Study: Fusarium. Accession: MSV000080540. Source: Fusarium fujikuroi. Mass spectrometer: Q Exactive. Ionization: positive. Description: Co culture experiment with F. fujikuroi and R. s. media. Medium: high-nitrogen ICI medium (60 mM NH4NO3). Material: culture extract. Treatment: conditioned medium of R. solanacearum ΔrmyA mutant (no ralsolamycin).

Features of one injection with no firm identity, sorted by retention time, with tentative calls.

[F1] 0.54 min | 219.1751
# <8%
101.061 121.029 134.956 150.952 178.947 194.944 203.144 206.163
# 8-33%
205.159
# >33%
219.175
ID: Best ion formula, uncertain: C15H23O+. (p = 0.83).
Annotated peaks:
203.144 C14H19O+ loss of CH4
205.159 C14H21O+ loss of CH2
219.175 precursor

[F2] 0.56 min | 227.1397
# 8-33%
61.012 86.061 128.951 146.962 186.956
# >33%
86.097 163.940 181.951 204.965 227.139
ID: Best ion formula, uncertain: C11H19N2O3+. The call may need more than this one scan. Some main peaks are unassigned, so the spectrum may be mixed.

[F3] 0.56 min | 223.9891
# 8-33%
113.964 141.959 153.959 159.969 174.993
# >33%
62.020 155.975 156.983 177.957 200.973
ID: Reads as inorganic or metal-containing ion. (p = 0.80)

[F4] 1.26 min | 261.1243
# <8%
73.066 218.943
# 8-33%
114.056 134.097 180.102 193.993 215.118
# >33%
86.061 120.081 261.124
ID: Tentatively cyclo(Phe-4-Hyp), O=C1C(Cc2ccccc2)N=C(O)C2CC(O)CN12 or a related isomer (C14H16N2O3, [M+H]+). Likely class: Carboxylic acids and derivatives. (p = 0.56).
Annotated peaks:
73.066 C4H9O+ loss of C10H8N2O2
86.061 C4H8NO+ loss of C10H9NO2
114.056 C5H8NO2+ loss of C9H9NO
120.081 C8H10N+ loss of C6H7NO3
134.097 C9H12N+ loss of C5H5NO3
180.102 C10H14NO2+ loss of C4H3NO
215.118 C13H15N2O+ loss of CH2O2
261.124 precursor
Structure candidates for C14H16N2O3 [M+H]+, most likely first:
cyclo(Phe-4-Hyp), O=C1C(Cc2ccccc2)N=C(O)C2CC(O)CN12: 0.17
cyclo(-L-Phe-D-6-Hyp), O=C1C(Cc2ccccc2)N=C(O)C2(O)CCCN12: 0.07
other: 0.76

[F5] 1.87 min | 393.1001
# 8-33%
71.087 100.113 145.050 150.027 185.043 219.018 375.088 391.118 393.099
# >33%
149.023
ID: By mass alone: 100.113 C6H14N+, 71.087 C5H11+. No formula scored well. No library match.

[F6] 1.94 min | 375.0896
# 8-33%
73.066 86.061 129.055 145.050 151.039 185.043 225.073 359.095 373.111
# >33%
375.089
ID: By mass alone: 86.061 C4H8NO+, 73.066 C4H9O+. No formula scored well. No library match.

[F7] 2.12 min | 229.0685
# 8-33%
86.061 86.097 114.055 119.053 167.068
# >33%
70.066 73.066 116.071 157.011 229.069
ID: By mass alone: 86.061 C4H8NO+, 73.066 C4H9O+. No formula scored well. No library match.

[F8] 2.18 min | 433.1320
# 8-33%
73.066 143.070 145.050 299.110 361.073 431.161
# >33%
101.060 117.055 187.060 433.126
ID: By mass alone: 117.055 C5H9O3+, 101.060 C5H9O2+, 73.066 C4H9O+. No formula scored well. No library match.

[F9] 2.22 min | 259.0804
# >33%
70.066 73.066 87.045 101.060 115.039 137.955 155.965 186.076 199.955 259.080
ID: By mass alone: 115.039 C5H7O3+, 101.060 C5H9O2+, 87.045 C4H7O2+, 73.066 C4H9O+, 70.066 C4H8N+. Possible markers: 70.066 (proline immonium). No formula scored well. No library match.

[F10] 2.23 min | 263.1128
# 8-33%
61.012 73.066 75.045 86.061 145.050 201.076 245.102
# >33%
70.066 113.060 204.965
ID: Mass differences fit H2O to 245.102. By mass alone: 86.061 C4H8NO+, 75.045 C3H7O2+, 73.066 C4H9O+, 70.066 C4H8N+. Possible markers: 70.066 (proline immonium). No formula scored well. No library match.

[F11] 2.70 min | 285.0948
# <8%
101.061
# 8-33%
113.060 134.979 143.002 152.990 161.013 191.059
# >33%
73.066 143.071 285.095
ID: By mass alone: 101.061 C5H9O2+, 73.066 C4H9O+. No formula scored well. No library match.

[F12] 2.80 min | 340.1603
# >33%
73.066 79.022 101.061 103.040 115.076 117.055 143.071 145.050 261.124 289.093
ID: By mass alone: 117.055 C5H9O3+, 103.040 C4H7O3+, 101.061 C5H9O2+, 73.066 C4H9O+. No formula scored well. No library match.

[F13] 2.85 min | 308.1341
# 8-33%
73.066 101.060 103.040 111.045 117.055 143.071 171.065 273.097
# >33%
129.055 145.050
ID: Likely formula C12H18O8 ([M+NH4]+, ion C12H22NO8+). (p = 0.76).
Annotated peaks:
73.066 C4H9O+
101.060 C5H9O2+
103.040 C4H7O3+
111.045 C6H7O2+ loss of C6H15NO6
117.055 C5H9O3+ loss of C7H13NO5
129.055 C6H9O3+ loss of C6H13NO5
145.050 C6H9O4+ loss of C6H13NO4
171.065 C8H11O4+ loss of C4H11NO4
273.097 C12H17O7+ loss of H2O + NH3

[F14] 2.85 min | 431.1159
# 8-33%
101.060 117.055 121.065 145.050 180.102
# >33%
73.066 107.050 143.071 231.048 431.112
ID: Formula candidates: C18H24KN4O4S+ (score 0.63, explains 96%). Top candidate: [M+K]+ of C18H24N4O4S. Under C18H24KN4O4S+: fragments: 231.048 C13H11O2S+, 180.102 C10H14NO2+, 121.065 C8H9O+, 117.055 C5H9O3+, 107.050 C7H7O+, 101.060 C5H9O2+, 73.066 C4H9O+. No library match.

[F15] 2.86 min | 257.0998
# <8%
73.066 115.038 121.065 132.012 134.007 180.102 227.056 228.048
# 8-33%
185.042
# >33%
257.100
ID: Best ion formula, uncertain: C10H18NaO6+. Another ion of the same compound would help confirm this.

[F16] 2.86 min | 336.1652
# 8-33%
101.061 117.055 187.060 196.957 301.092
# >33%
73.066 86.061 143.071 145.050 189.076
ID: By mass alone: 117.055 C5H9O3+, 101.061 C5H9O2+, 86.061 C4H8NO+, 73.066 C4H9O+. No formula scored well. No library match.

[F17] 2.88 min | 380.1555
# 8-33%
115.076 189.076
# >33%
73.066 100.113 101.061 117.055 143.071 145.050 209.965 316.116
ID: Best ion formula, uncertain: C15H26NO10+. (p = 0.72).
Annotated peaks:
73.066 C4H9O+
101.061 C5H9O2+
115.076 C6H11O2+
117.055 C5H9O3+
145.050 C6H9O4+
189.076 C8H13O5+ loss of C7H13NO5
209.965 C4H2O10+•
316.116 C14H20O8+•

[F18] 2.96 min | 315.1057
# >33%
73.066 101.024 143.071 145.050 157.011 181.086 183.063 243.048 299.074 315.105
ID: Mass differences fit C5H8O4 to 183.063. By mass alone: 101.024 C4H5O3+, 73.066 C4H9O+. No formula scored well. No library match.

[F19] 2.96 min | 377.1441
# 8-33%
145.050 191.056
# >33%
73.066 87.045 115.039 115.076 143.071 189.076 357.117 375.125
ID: Best ion formula, uncertain: C16H25O10+. (p = 0.81).
Annotated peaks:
73.066 C4H9O+
87.045 C4H7O2+
115.039 C5H7O3+
115.076 C6H11O2+
145.050 C6H9O4+
189.076 C8H13O5+ loss of C8H12O5
191.056 C7H11O6+ loss of C9H14O4

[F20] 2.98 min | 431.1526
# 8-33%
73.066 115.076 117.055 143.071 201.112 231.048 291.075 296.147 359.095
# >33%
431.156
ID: By mass alone: 117.055 C5H9O3+, 73.066 C4H9O+. No formula scored well. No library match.

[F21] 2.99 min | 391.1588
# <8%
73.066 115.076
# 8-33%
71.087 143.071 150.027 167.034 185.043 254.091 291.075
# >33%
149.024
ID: By mass alone: 73.066 C4H9O+, 71.087 C5H11+. No formula scored well. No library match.

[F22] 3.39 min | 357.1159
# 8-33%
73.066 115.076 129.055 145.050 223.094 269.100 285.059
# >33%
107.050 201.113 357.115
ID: By mass alone: 73.066 C4H9O+. No formula scored well. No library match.

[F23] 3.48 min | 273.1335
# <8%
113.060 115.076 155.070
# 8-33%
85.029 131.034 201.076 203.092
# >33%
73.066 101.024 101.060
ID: Formula candidates: C13H21O6+ (score 0.78, explains 94%). Top candidate: [M+H]+ of C13H20O6. Under C13H21O6+: main product ions: 203.092 C9H15O5+, 201.076 C9H13O5+, 155.070 C8H11O3+, 131.034 C5H7O4+, 115.076 C6H11O2+, 113.060 C6H9O2+, 101.060 C5H9O2+, 101.024 C4H5O3+, 85.029 C4H5O2+, 73.066 C4H9O+. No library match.

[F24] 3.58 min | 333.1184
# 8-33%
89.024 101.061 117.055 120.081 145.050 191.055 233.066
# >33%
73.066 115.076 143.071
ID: Formula candidates: C14H21O9+ (score 0.82, explains 85%). Top candidate: [M+H]+ of C14H20O9. Under C14H21O9+: assigned ions: 233.066 C9H13O7+, 191.055 C7H11O6+, 145.050 C6H9O4+, 117.055 C5H9O3+, 115.076 C6H11O2+, 101.061 C5H9O2+, 89.024 C3H5O3+, 73.066 C4H9O+. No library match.

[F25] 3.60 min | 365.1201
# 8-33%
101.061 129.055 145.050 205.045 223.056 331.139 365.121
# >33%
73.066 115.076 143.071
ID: Likely formula C16H22O8 ([M+Na]+, ion C16H22NaO8+). (p = 0.77).
Annotated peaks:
73.066 C4H9O+
101.061 C5H9O2+
115.076 C6H11O2+
129.055 C6H9O3+
145.050 C6H9O4+
365.121 precursor

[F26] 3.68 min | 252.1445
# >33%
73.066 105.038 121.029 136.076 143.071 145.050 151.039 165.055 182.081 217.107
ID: Best ion formula, uncertain: C10H22NO6+. The call may need more than this one scan. (p = 0.52).
Annotated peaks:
73.066 C4H9O+ loss of C6H13NO5
121.029 C7H5O2+ loss of C3H17NO4
182.081 C9H12NO3+ loss of CH10O3
217.107 C10H17O5+ loss of H2O + NH3

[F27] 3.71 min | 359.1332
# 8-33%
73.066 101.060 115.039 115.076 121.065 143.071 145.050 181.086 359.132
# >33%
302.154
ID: Best ion formula, uncertain: C16H23O9+. This scan alone may not settle the call. (p = 0.69).
Annotated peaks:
73.066 C4H9O+
101.060 C5H9O2+
115.039 C5H7O3+
115.076 C6H11O2+
121.065 C8H9O+
145.050 C6H9O4+
181.086 C10H13O3+ loss of C6H10O6
359.132 precursor

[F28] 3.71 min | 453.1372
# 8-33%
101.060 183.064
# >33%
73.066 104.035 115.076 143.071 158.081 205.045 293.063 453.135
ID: By mass alone: 104.035 C3H6NO3+, 101.060 C5H9O2+, 73.066 C4H9O+. No formula scored well. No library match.

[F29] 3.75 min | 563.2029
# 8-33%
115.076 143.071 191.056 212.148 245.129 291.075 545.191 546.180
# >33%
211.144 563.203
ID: Mass differences fit NH3 to 546.180. Formula candidates: C30H31N2O9+ (score 0.53, explains 94%); C22H35N4O11S+ (score 0.08, explains 100%). Top candidate: [M+H]+ of C30H30N2O9. Under C30H31N2O9+: fragment formulas: 546.180 C30H28NO9+, 545.191 C30H29N2O8+, 245.129 C14H17N2O2+, 211.144 C11H19N2O2+, 191.056 C7H11O6+, 115.076 C6H11O2+. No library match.

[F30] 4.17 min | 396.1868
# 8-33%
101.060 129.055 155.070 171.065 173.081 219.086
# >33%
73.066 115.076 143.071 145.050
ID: By mass alone: 101.060 C5H9O2+, 73.066 C4H9O+. No formula scored well. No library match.

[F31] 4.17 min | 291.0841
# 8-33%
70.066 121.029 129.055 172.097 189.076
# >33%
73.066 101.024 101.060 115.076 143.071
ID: By mass alone: 101.060 C5H9O2+, 101.024 C4H5O3+, 73.066 C4H9O+, 70.066 C4H8N+. Possible markers: 70.066 (proline immonium). No formula scored well. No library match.

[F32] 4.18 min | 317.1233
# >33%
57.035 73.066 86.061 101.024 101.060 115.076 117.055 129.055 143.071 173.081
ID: By mass alone: 117.055 C5H9O3+, 101.060 C5H9O2+, 101.024 C4H5O3+, 86.061 C4H8NO+, 73.066 C4H9O+, 57.035 C3H5O+. No formula scored well. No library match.

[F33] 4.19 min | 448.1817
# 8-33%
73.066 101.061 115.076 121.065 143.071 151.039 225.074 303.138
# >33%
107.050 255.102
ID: By mass alone: 101.061 C5H9O2+, 73.066 C4H9O+. No formula scored well. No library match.

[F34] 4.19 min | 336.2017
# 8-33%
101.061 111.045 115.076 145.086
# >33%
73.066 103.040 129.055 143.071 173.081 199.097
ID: Best ion formula, uncertain: C15H30NO7+. (p = 0.56).
Annotated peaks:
73.066 C4H9O+
101.061 C5H9O2+
103.040 C4H7O3+
111.045 C6H7O2+
115.076 C6H11O2+
129.055 C6H9O3+
145.086 C7H13O3+ loss of C8H17NO4
173.081 C8H13O4+ loss of C7H17NO3
